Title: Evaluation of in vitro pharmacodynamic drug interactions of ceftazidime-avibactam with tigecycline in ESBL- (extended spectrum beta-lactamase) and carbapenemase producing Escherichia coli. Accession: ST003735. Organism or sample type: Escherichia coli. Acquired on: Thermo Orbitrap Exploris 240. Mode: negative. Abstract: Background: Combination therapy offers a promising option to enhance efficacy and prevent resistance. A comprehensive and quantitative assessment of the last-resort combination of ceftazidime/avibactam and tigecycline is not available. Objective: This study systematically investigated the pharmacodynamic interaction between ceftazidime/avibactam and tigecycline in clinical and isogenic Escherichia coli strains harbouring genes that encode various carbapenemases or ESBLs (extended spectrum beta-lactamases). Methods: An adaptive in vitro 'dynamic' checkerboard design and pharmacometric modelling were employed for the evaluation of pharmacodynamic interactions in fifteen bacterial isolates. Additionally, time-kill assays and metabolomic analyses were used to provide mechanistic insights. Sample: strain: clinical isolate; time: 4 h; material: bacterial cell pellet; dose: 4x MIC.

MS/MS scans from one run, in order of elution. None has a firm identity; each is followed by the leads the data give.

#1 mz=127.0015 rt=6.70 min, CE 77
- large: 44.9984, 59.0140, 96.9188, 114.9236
Likely salt cluster ion: C3H4O4Na-.

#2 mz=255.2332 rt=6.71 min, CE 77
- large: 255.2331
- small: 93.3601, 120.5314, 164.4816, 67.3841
Tentative composition C16H31O2-. A better scan would help confirm this.

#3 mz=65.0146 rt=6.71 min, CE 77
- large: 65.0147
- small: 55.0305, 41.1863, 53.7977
The ion is C3HN2-. A better scan would help confirm this.
